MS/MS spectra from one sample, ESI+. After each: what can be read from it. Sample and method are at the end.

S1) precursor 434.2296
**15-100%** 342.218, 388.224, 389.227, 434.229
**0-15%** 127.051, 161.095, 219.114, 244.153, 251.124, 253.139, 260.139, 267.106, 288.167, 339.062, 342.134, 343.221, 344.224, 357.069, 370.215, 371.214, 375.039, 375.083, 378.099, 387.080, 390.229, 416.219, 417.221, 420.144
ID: Best ion formula, uncertain: C22H32N3O6+. A better scan would help confirm this. Confidence 0.72. tR 227 s.
Peak assignments: 434.229 precursor; 416.219 C22H30N3O5+ (loss of H2O); 388.224 C21H30N3O4+ (loss of CH2O2); 370.215 C21H28N3O3+ (loss of CH2O2 + H2O); 342.218 C20H28N3O2+ (loss of C2H4O4); 127.051 C5H7N2O2+

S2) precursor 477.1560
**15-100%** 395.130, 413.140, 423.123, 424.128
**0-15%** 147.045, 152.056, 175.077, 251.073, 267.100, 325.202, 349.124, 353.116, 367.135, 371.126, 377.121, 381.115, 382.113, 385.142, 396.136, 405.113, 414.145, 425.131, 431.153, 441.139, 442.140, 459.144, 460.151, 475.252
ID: Likely formula C27H24O8 ([M+H]+, ion C27H25O8+). Confidence 0.87. tR 233 s.
Peak assignments: 459.144 C27H23O7+ (loss of H2O); 423.123 C27H19O5+ (loss of 3 H2O); 413.140 C26H21O5+ (loss of CH2O2 + H2O); 405.113 C27H17O4+ (loss of H8O4); 395.130 C26H19O4+ (loss of CH6O4); 385.142 C25H21O4+ (loss of C2H4O4); 367.135 C25H19O3+; 353.116 C24H17O3+

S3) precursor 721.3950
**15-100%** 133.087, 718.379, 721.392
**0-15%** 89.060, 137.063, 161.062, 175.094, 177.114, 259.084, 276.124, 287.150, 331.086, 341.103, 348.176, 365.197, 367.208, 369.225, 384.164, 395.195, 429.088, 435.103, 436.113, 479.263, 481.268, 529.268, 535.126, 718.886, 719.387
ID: Low-mass fragments fit 89.060 C4H9O2+. Often a marker: 89.060 (polyethylene glycol unit); isomers are possible. No confident formula. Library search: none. tR 244 s.

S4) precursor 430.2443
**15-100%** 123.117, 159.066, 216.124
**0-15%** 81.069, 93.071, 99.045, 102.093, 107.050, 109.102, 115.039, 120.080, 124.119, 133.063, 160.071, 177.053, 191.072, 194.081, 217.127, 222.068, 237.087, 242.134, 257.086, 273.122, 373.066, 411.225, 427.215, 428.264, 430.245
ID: Likely COC(=O)CCC(=O)OCCN1C(C)(C)CC(OC(=O)CCC(=O)OC)CC1(C)C (C21H35NO8, [M+H]+). Confidence 0.75. tR 211 s.
Peak assignments: 430.245 precursor; 216.124 C10H18NO4+; 159.066 C7H11O4+ from *CCOC(=O)CCC(=O)OC; 123.117 C9H15+; 115.039 C5H7O3+ from *C(=O)CCC(=O)OC; 102.093 C5H12NO+; 99.045 C5H7O2+
Candidates for C21H35NO8 [M+H]+, with the chance of each: COC(=O)CCC(=O)OCCN1C(C)(C)CC(OC(=O)CCC(=O)OC)CC1(C)C: 0.75; something else: 0.25

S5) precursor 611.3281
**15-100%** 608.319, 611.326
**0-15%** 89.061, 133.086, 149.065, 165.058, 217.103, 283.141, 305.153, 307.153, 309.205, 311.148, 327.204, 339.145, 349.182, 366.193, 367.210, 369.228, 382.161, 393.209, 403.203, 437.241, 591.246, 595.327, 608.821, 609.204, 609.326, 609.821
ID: Low-mass fragments fit 89.061 C4H9O2+. Often a marker: 89.061 (polyethylene glycol unit); isomers are possible. No confident formula. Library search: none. tR 232 s.

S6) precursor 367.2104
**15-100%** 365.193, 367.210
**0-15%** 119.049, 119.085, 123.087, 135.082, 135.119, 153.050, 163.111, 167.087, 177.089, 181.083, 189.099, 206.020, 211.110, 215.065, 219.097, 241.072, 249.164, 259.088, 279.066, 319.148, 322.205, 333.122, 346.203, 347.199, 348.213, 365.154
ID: Best ion formula, uncertain: C18H32NaO6+. A better scan would help confirm this. tR 240 s.

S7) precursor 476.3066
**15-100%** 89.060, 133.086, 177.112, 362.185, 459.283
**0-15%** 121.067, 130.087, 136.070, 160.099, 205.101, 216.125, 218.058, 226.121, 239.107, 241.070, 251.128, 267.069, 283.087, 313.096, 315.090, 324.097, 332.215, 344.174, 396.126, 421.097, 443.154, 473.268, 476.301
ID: Likely decaethylene glycol, OCCOCCOCCOCCOCCOCCOCCOCCOCCOCCO (C20H42O11, [M+NH4]+). Confidence 0.83. tR 191 s.
Peak assignments: 459.283 C20H43O11+ (loss of NH3); 251.128 C14H19O4+; 241.070 C11H13O6+; 239.107 C16H15O2+; 216.125 C10H18NO4+; 205.101 C16H13+; 177.112 C8H17O4+ from *CCOCCOCCOCCO; 160.099 C7H14NO3+; 133.086 C6H13O3+ from *CCOCCOCCO; 89.060 C4H9O2+ from *CCOCCO
Candidates for C20H42O11 [M+NH4]+, with the chance of each: decaethylene glycol, OCCOCCOCCOCCOCCOCCOCCOCCOCCOCCO: 0.83; something else: 0.17

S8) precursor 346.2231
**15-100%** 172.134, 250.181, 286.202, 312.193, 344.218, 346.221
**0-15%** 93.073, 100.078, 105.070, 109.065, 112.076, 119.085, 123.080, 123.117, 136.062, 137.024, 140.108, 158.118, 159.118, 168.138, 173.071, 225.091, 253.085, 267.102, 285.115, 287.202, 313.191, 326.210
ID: Likely formula C17H31NO6 ([M+H]+, ion C17H32NO6+). A better scan would help confirm this. Confidence 0.78. tR 206 s.
Peak assignments: 286.202 C15H28NO4+ (loss of C2H4O2); 250.181 C15H24NO2+ (loss of C2H8O4); 172.134 C9H18NO2+; 168.138 C10H18NO+; 159.118 C12H15+; 158.118 C8H16NO2+; 140.108 C8H14NO+; 137.024 C7H5O3+; 136.062 C4H10NO4+; 123.117 C9H15+; 123.080 C8H11O+; 119.085 C9H11+; 112.076 C6H10NO+; 109.065 C7H9O+; 105.070 C8H9+

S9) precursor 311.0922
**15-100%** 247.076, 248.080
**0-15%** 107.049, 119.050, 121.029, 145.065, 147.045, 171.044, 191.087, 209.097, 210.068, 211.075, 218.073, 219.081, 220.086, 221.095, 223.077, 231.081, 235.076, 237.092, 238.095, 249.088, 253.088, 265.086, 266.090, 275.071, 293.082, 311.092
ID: Likely formula C18H14O5 ([M+H]+, ion C18H15O5+). Confidence 0.88. tR 212 s.
Peak assignments: 311.092 precursor; 275.071 C18H11O3+ (loss of 2 H2O); 265.086 C17H13O3+ (loss of CH2O2); 247.076 C17H11O2+ (loss of CH2O2 + H2O); 237.092 C16H13O2+ (loss of C2H2O3); 231.081 C17H11O+ (loss of CH4O4); 219.081 C16H11O+ (loss of C2H4O4); 211.075 C14H11O2+; 191.087 C15H11+; 145.065 C10H9O+; 107.049 C7H7O+

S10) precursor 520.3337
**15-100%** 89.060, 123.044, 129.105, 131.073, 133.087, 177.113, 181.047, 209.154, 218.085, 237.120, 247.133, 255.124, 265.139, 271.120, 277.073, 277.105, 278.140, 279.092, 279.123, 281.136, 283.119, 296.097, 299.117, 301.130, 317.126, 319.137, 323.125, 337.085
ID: Best ion formula, uncertain: C22H50NO12+. tR 198 s.

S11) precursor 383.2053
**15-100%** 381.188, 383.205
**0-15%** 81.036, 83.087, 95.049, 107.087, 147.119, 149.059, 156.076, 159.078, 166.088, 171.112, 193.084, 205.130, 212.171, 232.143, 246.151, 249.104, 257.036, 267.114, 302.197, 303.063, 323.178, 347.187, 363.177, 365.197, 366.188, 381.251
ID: Best ion formula, uncertain: C18H32NaO7+. This spectrum alone may not be enough to confirm it. tR 229 s.

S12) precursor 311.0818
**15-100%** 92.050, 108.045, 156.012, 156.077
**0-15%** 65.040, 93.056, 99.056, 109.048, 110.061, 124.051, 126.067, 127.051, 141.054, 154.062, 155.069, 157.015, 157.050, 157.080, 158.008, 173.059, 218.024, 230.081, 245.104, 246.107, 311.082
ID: Likely Sulfadimethoxine, COc1cc(NS(=O)(=O)c2ccc(N)cc2)nc(OC)n1 (C12H14N4O4S, [M+H]+). Likely class: Benzene and substituted derivatives. Confidence 0.79. tR 236 s.
Peak assignments: 311.082 precursor; 245.104 C12H13N4O2+ (loss of H2O2S); 218.024 C6H8N3O4S+ from *S(=O)(=O)Nc1cc(OC)nc(OC)n1; 156.077 C6H10N3O2+ from *Nc1cc(OC)nc(OC)n1; 156.012 C6H6NO2S+ from *S(=O)(=O)c1ccc(N)cc1; 154.062 C6H8N3O2+ from *Nc1cc(OC)nc(OC)n1; 141.054 C7H9O3+; 108.045 C6H6NO+; 92.050 C6H6N+ from *c1ccc(N)cc1
Candidates for C12H14N4O4S [M+H]+, with the chance of each: Sulfadimethoxine, COc1cc(NS(=O)(=O)c2ccc(N)cc2)nc(OC)n1: 0.79; sulphamoprine, COc1cc(OC)nc(NS(=O)(=O)c2ccc(N)cc2)n1: 0.09; Sulfadoxine, COc1ncnc(NS(=O)(=O)c2ccc(N)cc2)c1OC: 0.05; something else: 0.07

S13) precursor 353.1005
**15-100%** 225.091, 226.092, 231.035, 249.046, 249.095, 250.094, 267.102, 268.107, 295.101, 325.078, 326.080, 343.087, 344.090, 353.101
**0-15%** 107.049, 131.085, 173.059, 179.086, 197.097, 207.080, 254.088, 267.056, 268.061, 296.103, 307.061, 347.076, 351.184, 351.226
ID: Best ion formula, uncertain: C18H18NaO6+. This ion alone may not settle the call. tR 224 s.

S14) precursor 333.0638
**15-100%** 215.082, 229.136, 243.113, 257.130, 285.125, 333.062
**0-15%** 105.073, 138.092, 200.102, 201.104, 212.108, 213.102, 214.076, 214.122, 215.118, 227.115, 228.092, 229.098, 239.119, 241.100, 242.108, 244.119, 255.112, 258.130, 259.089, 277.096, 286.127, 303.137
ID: Composition C12H14N4NaO4S+; not identified further. This ion alone may not settle the call. Some main peaks are unassigned, so the spectrum may be mixed. tR 237 s.

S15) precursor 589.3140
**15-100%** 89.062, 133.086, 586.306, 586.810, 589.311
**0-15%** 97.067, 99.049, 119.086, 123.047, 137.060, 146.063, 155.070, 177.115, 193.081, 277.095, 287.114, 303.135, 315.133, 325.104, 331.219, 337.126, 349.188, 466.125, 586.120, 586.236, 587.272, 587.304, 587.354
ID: Low-mass fragments fit 119.086 C9H11+. No confident formula. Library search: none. tR 231 s.

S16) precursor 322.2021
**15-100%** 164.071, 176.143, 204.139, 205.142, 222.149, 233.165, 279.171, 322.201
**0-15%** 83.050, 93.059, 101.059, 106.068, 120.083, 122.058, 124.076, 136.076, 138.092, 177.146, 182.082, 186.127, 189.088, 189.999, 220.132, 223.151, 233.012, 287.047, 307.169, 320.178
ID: Best ion formula, uncertain: C18H28NO4+. Confidence 0.66. tR 193 s.
Peak assignments: 322.201 precursor; 222.149 C13H20NO2+; 204.139 C13H18NO+; 186.127 C13H16N+; 182.082 C9H12NO3+; 176.143 C12H18N+; 164.071 C9H10NO2+; 138.092 C8H12NO+; 136.076 C8H10NO+; 124.076 C7H10NO+; 101.059 C5H9O2+; 83.050 C5H7O+
Candidates for C18H27NO4 [M+H]+, with the chance of each: CCCCCCC1=CC(=NOC(=O)CCCOC)C(C)=CC1=O: 0.12; something else: 0.88

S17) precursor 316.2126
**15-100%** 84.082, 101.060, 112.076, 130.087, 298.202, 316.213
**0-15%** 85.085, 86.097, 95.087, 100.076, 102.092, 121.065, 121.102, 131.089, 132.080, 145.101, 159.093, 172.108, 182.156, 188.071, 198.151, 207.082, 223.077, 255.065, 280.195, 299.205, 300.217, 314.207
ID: Likely formula C16H29NO5 ([M+H]+, ion C16H30NO5+). Confidence 0.72. tR 192 s.
Peak assignments: 298.202 C16H28NO4+ (loss of H2O); 132.080 C9H10N+; 130.087 C6H12NO2+; 121.102 C9H13+; 121.065 C8H9O+; 112.076 C6H10NO+; 102.092 C5H12NO+; 101.060 C5H9O2+; 100.076 C5H10NO+; 86.097 C5H12N+; 84.082 C5H10N+

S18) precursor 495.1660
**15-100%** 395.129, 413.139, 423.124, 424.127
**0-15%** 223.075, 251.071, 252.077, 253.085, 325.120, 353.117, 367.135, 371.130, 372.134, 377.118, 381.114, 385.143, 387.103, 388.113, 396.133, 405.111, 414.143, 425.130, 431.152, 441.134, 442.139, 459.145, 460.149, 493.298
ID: Best ion formula, uncertain: C27H27O9+. Confidence 0.52. tR 233 s.
Peak assignments: 459.145 C27H23O7+ (loss of 2 H2O); 441.134 C27H21O6+ (loss of 3 H2O); 423.124 C27H19O5+ (loss of H8O4); 413.139 C26H21O5+ (loss of CH6O4); 395.129 C26H19O4+; 381.114 C25H17O4+; 371.130 C24H19O4+; 353.117 C24H17O3+; 251.071 C16H11O3+

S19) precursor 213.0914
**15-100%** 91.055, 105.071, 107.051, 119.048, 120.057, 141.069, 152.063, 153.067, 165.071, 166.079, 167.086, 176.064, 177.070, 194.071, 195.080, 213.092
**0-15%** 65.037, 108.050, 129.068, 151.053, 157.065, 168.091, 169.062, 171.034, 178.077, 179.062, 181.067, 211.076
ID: Likely formula C14H12O2 ([M+H]+, ion C14H13O2+). Confidence 0.89. tR 237 s.
Peak assignments: 213.092 precursor; 195.080 C14H11O+ (loss of H2O); 177.070 C14H9+ (loss of 2 H2O); 167.086 C13H11+ (loss of CH2O2); 165.071 C13H9+ (loss of CH4O2); 157.065 C11H9O+ (loss of C3H4O); 141.069 C11H9+ (loss of C3H4O2); 119.048 C8H7O+ (loss of C6H6O); 105.071 C8H9+; 91.055 C7H7+
Candidates for C14H12O2 [M+H]+, with the chance of each: 3-[(E)-2-(4-hydroxyphenyl)ethenyl]phenol, Oc1ccc(C=Cc2cccc(O)c2)cc1: 0.08; stilbene-4,4'-diol, Oc1ccc(C=Cc2ccc(O)cc2)cc1: 0.07; something else: 0.85

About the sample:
Sample origin: Rhinoceros unicornis
MS platform: maXis
Study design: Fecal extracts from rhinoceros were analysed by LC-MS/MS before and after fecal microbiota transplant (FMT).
Material: feces
Method: maXis C18 UHPLC positive
Extract: methanol
Data set: SD Zoo - Rhino FMT - Maxis
